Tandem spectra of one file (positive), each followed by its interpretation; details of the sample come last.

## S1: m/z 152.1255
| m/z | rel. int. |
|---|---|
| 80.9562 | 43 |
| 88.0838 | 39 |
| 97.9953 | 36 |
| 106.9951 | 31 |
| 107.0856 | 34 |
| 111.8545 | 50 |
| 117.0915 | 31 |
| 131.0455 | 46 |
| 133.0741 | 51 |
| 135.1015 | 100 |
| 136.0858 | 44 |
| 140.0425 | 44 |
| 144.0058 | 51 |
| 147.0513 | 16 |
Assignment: No formula scored well. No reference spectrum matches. It comes off at 65 s.

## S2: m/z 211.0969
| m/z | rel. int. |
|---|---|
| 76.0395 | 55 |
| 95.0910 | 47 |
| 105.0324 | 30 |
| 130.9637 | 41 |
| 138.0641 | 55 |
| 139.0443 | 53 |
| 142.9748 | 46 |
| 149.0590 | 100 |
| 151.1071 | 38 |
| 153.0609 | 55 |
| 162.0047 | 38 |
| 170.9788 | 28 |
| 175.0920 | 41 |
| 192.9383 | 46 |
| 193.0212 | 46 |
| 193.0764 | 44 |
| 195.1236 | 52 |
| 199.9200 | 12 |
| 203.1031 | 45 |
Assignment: Ion formula probably C11H15O4+. The call may need more than this one scan. Some main peaks are unassigned, so the spectrum may be mixed. It comes off at 62 s.

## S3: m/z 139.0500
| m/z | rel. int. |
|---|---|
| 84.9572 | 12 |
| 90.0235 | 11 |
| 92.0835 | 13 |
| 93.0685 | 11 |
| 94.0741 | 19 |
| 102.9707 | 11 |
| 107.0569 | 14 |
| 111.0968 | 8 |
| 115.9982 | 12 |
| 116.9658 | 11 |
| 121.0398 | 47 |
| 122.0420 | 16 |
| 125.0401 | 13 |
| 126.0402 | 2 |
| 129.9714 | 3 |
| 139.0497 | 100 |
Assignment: C6H7N2O2+; most likely C6H6N2O2 as [M+H]+. No structure assigned. It comes off at 52 s.

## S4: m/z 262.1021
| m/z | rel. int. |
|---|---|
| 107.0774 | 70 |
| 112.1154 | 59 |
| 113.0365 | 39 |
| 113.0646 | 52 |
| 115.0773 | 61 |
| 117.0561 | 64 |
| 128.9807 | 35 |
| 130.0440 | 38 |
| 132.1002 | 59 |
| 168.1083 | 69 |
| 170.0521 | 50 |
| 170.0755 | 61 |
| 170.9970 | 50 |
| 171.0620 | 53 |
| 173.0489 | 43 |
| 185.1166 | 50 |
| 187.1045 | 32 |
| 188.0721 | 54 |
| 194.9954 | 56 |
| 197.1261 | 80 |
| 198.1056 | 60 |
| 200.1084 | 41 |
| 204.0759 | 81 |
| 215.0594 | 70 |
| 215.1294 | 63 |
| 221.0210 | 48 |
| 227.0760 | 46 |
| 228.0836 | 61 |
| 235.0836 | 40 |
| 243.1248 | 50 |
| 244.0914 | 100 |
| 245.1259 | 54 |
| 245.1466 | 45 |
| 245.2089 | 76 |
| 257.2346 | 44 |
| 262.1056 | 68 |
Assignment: Mass differences fit H2O to 244.0914. No formula scored well. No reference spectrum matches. It comes off at 53 s.

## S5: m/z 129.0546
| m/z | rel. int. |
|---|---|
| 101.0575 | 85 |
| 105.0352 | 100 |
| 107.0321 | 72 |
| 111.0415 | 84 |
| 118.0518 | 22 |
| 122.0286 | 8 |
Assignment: Ion formula probably C6H9O3+. It comes off at 60 s.

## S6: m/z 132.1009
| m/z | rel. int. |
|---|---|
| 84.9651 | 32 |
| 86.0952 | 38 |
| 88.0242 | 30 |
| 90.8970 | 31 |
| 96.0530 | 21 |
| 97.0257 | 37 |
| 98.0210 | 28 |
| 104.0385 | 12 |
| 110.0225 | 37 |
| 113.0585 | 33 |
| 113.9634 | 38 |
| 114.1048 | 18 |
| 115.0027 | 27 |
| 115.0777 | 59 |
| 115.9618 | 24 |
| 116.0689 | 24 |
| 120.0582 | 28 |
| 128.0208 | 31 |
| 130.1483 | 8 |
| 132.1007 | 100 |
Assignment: Ion formula C6H14NO2+; adduct and structure open. A better scan would help confirm this. Some main peaks are unassigned, so the spectrum may be mixed. It comes off at 56 s.

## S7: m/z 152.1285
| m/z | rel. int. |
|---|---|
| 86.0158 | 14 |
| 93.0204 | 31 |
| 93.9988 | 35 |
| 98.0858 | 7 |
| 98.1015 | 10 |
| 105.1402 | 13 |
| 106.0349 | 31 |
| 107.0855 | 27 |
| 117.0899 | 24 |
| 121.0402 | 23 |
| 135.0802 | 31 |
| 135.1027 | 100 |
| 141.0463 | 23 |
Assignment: Mass differences fit NH3 to 135.1027. No formula scored well. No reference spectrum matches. It comes off at 66 s.

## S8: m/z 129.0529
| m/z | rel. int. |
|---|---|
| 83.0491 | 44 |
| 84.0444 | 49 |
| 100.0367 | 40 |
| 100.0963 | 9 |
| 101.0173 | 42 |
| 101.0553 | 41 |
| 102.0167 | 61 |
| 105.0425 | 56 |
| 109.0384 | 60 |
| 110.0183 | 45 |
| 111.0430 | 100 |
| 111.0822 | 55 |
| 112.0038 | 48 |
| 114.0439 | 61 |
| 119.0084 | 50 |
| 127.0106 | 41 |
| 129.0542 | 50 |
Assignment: Mass differences fit H2O to 111.0430. Fragments with one fitting formula: 84.0444 C4H6NO+. No formula scored well. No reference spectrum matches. It comes off at 60 s.

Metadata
Species: Homo sapiens
Instrument: maXis
Method: C18 reverse phase, ESI positive, maXis Impact HD
Extract: ethanol-water (1:1)
Clinical group: healthy
Material: skin swab, pinky finger
Study: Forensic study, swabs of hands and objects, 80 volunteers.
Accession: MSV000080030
